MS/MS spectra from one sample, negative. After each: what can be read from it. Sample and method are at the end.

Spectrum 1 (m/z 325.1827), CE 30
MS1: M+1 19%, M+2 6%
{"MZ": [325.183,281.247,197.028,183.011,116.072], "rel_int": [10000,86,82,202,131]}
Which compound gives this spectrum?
[M-H]- of C18H30O3S; a weak lead is Dodecylbenzenesulfonic acid, CCCCCCCCCCCCc1ccc(S(=O)(=O)O)cc1 or something close to it. Likely class: Benzene and substituted derivatives. Estimated probability 0.53. RT 5.3 min.
Annotated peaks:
- 183.011: C8H7O3S- (loss of C10H22)
- 197.028: C9H9O3S- (loss of C9H20)
- 325.183: precursor
Candidates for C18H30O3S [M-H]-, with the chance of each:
- Dodecylbenzenesulfonic acid, CCCCCCCCCCCCc1ccc(S(=O)(=O)O)cc1: 0.49
- 2-dodecylbenzenesulfonic acid, CCCCCCCCCCCCc1ccccc1S(=O)(=O)O: 0.07
- 4-dodecan-3-ylbenzenesulfonic acid, CCCCCCCCCC(CC)c1ccc(S(=O)(=O)O)cc1: 0.04
- not listed: 0.40

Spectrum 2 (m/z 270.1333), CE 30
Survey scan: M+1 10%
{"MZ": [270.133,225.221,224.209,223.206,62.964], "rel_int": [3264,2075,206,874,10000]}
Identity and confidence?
Likely formula C14H23O3P ([M-H]-, ion C14H22O3P-). Likely class: Benzene and substituted derivatives. What was isolated is the M+1 isotope of that ion. Estimated probability 0.84. RT 5.3 min.

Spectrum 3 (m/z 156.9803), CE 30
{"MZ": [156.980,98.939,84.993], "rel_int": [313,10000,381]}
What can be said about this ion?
Likely inorganic or metal-containing ion. Estimated probability 0.80. RT 5.3 min.

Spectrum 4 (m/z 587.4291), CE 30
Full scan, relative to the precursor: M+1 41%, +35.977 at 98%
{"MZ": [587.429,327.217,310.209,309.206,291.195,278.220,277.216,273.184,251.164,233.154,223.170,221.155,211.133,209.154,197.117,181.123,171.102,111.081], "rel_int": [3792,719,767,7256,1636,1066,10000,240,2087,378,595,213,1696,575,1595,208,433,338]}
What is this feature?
Tentative composition C36H59O6-. Estimated probability 0.51. RT 5.3 min.
Annotated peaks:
- 171.102: C9H15O3-
- 197.117: C11H17O3-
- 209.154: C13H21O2-
- 211.133: C12H19O3-
- 223.170: C14H23O2-
- 251.164: C15H23O3-
- 277.216: C18H29O2-
- 291.195: C18H27O3-
- 309.206: C18H29O4-
- 327.217: C18H31O5-
- 587.429: precursor

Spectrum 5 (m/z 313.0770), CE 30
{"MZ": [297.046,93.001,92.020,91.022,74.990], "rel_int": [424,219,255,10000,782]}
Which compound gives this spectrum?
Candidate ion formulas, none certain: C11H21O6S2- (85% of fragment height). RT 5.3 min.

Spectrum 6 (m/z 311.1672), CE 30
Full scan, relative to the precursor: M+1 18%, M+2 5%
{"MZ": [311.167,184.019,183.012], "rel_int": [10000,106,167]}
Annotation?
Likely formula C17H28O3S ([M-H]-, ion C17H27O3S-). Likely class: Benzene and substituted derivatives. Estimated probability 1.00. RT 5.3 min.
Annotated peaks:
- 183.012: C8H7O3S- (loss of C9H20)
- 184.019: C8H8O3S-•
- 311.167: precursor
Candidates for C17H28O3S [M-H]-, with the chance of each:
- 4-undecan-2-ylbenzenesulfonic acid, CCCCCCCCCC(C)c1ccc(S(=O)(=O)O)cc1: 0.19
- not listed: 0.81

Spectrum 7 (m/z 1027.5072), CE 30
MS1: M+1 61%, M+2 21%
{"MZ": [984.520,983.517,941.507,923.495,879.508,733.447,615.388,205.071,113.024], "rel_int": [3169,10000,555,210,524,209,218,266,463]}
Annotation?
Likely formula C51H80O21 ([M-H]-, ion C51H79O21-). Likely class: Prenol lipids. Estimated probability 0.98. RT 5.3 min.
Annotated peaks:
- 113.024: C5H5O3-
- 879.508: C47H75O15- (loss of C4H4O6)
- 941.507: C48H77O18- (loss of C3H2O3)
- 983.517: C50H79O19- (loss of CO2)
Candidates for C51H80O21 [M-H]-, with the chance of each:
- 3-(4'O-Malonyl)Rha(1-2)Gal(1-2)GluA-Soyasaponenol B( NMR), CC1OC(OC2C(OC3C(OC4CCC5(C)C(CCC6(C)C5CC=C5C7CC(C)(C)CC(O)C7(C)CCC56C)C4(C)CO)OC(C(=O)O)C(O)C3O)OC(CO)C(O)C2O)C(O)C(O)C1OC(=O)CC(=O)O: 0.16
- CC1OC(OC2CCC3(C)C(CCC4(C)C3C=CC35OCC6(CCC(C)(C)CC63)C(O)CC45C)C2(C)CO)C(OC2OC(COC(=O)CC(=O)O)C(O)C(O)C2O)C(OC2OC(CO)C(O)C(O)C2O)C1O: 0.06
- not listed: 0.78

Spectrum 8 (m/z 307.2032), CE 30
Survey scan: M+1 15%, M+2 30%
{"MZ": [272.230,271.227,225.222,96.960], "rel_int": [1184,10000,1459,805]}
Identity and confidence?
[M+Cl]- of C16H32O3; a weak lead is hydroxyhexadecanoate, CCCCCCCCCCCCCCC(O)C(=O)O or something close to it. Likely class: Fatty Acyls. Estimated probability 0.56. RT 5.3 min.
Annotated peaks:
- 225.222: C15H29O- (loss of CH3ClO2)
- 271.227: C16H31O3- (loss of HCl)
Candidates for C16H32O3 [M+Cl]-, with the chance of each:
- hydroxyhexadecanoate, CCCCCCCCCCCCCCC(O)C(=O)O: 0.28
- 7-hydroxyhexadecanoic acid, CCCCCCCCCC(O)CCCCCC(=O)O: 0.09
- 16-hydroxypalmitic acid, O=C(O)CCCCCCCCCCCCCCCO: 0.09
- not listed: 0.54

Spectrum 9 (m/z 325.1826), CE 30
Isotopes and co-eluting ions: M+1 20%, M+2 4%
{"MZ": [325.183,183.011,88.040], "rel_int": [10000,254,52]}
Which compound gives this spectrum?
Likely formula C18H30O3S ([M-H]-, ion C18H29O3S-). Likely class: Benzene and substituted derivatives. A better scan would help confirm this. Estimated probability 0.81. RT 5.4 min.
Annotated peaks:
- 183.011: C8H7O3S- (loss of C10H22)
- 325.183: precursor
Candidates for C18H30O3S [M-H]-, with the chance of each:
- Dodecylbenzenesulfonic acid, CCCCCCCCCCCCc1ccc(S(=O)(=O)O)cc1: 0.29
- 2-dodecylbenzenesulfonic acid, CCCCCCCCCCCCc1ccccc1S(=O)(=O)O: 0.08
- 4-dodecan-3-ylbenzenesulfonic acid, CCCCCCCCCC(CC)c1ccc(S(=O)(=O)O)cc1: 0.07
- not listed: 0.56

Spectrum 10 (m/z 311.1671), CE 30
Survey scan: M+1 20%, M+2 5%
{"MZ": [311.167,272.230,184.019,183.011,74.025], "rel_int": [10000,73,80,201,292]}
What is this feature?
Tentative composition C17H27O3S-. RT 5.4 min.

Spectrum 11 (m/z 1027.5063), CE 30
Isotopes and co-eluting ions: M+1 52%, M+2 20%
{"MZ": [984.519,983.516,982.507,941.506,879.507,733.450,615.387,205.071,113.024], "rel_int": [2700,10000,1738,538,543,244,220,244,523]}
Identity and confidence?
Likely formula C51H80O21 ([M-H]-, ion C51H79O21-). Likely class: Prenol lipids. Estimated probability 0.98. RT 5.4 min.
Annotated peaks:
- 113.024: C5H5O3-
- 879.507: C47H75O15- (loss of C4H4O6)
- 941.506: C48H77O18- (loss of C3H2O3)
- 982.507: C50H78O19-•
- 983.516: C50H79O19- (loss of CO2)
Candidates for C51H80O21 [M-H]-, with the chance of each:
- 3-(4'O-Malonyl)Rha(1-2)Gal(1-2)GluA-Soyasaponenol B( NMR), CC1OC(OC2C(OC3C(OC4CCC5(C)C(CCC6(C)C5CC=C5C7CC(C)(C)CC(O)C7(C)CCC56C)C4(C)CO)OC(C(=O)O)C(O)C3O)OC(CO)C(O)C2O)C(O)C(O)C1OC(=O)CC(=O)O: 0.16
- CC1OC(OC2CCC3(C)C(CCC4(C)C3C=CC35OCC6(CCC(C)(C)CC63)C(O)CC45C)C2(C)CO)C(OC2OC(COC(=O)CC(=O)O)C(O)C(O)C2O)C(OC2OC(CO)C(O)C(O)C2O)C1O: 0.06
- not listed: 0.78

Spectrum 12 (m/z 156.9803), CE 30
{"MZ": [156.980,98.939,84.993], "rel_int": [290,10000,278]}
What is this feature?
Likely inorganic or metal-containing ion. Estimated probability 0.80. RT 5.4 min.

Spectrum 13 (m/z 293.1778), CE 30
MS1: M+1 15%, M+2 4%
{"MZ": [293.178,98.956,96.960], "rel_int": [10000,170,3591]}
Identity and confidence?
[M-H]- of C14H30O4S; a weak lead is sodium-tetradecyl-sulfate, CCCCC(CC)CCC(CC(C)C)OS(=O)(=O)O or something close to it. Likely class: Organic sulfuric acids and derivatives. A better scan would help confirm this. Estimated probability 0.50. RT 5.4 min.
Annotated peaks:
- 96.960: HO4S- (loss of C14H28)
- 293.178: precursor
Candidates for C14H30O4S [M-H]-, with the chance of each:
- sodium-tetradecyl-sulfate, CCCCC(CC)CCC(CC(C)C)OS(=O)(=O)O: 0.38
- Myristyl sulfate, CCCCCCCCCCCCCCOS(=O)(=O)O: 0.06
- not listed: 0.56

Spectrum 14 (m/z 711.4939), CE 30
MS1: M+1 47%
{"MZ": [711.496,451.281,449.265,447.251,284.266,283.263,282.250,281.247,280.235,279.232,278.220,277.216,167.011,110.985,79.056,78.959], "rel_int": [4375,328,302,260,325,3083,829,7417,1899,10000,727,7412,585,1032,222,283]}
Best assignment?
Likely formula C40H73O8P ([M-H]-, ion C40H72O8P-). Likely class: Glycerophospholipids. Estimated probability 1.00. RT 5.4 min.
Annotated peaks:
- 110.985: CH4O4P-
- 167.011: C4H8O5P-
- 277.216: C18H29O2-
- 279.232: C18H31O2-
- 281.247: C18H33O2-
- 283.263: C18H35O2-
- 711.496: precursor
Candidates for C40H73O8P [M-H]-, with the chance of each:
- CCC=CCC=CCC=CCCCCCCCC(=O)OC(COC(=O)CCCCCCCCCCCCCCCCC)COP(=O)(O)OC: 0.30
- not listed: 0.70

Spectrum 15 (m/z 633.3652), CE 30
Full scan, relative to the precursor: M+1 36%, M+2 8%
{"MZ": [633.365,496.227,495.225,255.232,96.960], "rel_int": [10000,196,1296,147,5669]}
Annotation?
Candidate ion formulas, none certain: C32H57O10S- (80% of fragment height). If C32H57O10S-: assigned ions: 495.225 C22H39O10S-, 96.960 HO4S-. RT 5.4 min.

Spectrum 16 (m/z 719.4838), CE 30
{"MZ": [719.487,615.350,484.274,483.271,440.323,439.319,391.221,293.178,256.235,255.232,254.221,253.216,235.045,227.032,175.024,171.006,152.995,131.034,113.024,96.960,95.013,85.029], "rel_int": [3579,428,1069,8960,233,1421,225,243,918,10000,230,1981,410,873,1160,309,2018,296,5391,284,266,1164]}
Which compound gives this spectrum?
Tentative composition C38H72O10P-. The spectrum may be mixed. RT 5.5 min.
Annotated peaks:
- 85.029: C4H5O2-
- 113.024: C5H5O3-
- 152.995: C3H6O5P-
- 175.024: C6H7O6-
- 227.032: C6H12O7P-
- 253.216: C16H29O2-
- 255.232: C16H31O2-
- 483.271: C22H44O9P-
- 719.487: precursor

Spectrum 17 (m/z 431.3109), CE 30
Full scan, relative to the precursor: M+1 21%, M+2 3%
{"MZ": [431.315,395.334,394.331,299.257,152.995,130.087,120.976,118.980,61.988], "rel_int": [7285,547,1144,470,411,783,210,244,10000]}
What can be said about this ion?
Candidate ion formulas, none certain: C22H43N2O6- (41% of fragment height). If C22H43N2O6-: assigned ions: 299.257 C18H35O3-, 130.087 C6H12NO2-. RT 5.5 min.

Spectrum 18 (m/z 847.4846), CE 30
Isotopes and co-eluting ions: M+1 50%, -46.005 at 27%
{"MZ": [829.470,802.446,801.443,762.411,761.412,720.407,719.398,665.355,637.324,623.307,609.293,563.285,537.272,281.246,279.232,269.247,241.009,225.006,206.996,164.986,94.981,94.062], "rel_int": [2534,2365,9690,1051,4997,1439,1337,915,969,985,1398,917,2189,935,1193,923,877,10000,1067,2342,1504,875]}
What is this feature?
Mass differences fit C2H6O to 801.443. RT 5.5 min.

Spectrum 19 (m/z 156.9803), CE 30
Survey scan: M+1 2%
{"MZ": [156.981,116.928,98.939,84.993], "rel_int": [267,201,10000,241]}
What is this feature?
Likely inorganic or metal-containing ion. Estimated probability 0.80. RT 5.5 min.

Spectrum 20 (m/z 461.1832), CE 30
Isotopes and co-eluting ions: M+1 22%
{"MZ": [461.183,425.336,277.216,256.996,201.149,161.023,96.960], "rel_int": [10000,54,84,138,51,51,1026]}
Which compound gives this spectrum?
Candidate ion formulas, none certain: C21H33O9S- (81% of fragment height). RT 5.5 min.

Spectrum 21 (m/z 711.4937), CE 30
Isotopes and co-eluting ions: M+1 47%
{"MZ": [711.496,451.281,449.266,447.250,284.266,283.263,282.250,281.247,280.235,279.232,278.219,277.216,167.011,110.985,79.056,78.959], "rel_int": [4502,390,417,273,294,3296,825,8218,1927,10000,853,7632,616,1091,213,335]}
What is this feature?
Likely formula C40H73O8P ([M-H]-, ion C40H72O8P-). Likely class: Glycerophospholipids. Estimated probability 1.00. RT 5.5 min.
Annotated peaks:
- 110.985: CH4O4P-
- 167.011: C4H8O5P-
- 277.216: C18H29O2-
- 279.232: C18H31O2-
- 281.247: C18H33O2-
- 283.263: C18H35O2-
- 449.266: C22H42O7P-
- 711.496: precursor
Candidates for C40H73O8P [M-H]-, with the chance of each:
- CCC=CCC=CCC=CCCCCCCCC(=O)OC(COC(=O)CCCCCCCCCCCCCCCCC)COP(=O)(O)OC: 0.30
- not listed: 0.70

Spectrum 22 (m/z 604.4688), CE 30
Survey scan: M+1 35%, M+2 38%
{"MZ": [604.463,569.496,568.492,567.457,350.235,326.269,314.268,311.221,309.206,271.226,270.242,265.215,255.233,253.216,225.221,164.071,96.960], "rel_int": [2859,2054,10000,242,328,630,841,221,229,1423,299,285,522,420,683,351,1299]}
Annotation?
Tentatively the lipid Cer 34:1;O4 (C34H67NO5, [M+Cl]-). Estimated probability 0.68. RT 5.5 min.
Annotated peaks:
- 225.221: C15H29O-
- 253.216: C16H29O2-
- 255.233: C16H31O2-
- 271.226: C16H31O3-
- 314.268: C18H36NO3-
- 326.269: C19H36NO3-
- 568.492: C34H66NO5- (loss of HCl)
- 604.463: precursor

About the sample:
Organism or sample type: Medicago sativa (alfalfa silage)
Acquired on: Thermo Orbitrap Exploris 120
Study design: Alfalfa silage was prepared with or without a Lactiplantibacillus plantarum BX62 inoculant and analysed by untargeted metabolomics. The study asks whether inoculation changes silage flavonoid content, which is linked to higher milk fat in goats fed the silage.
Treatment: no inoculation (water spray control)
Method: negative mode
Material: alfalfa silage
Sample metadata: sample source: CK Silage; factor: No inoculation
Data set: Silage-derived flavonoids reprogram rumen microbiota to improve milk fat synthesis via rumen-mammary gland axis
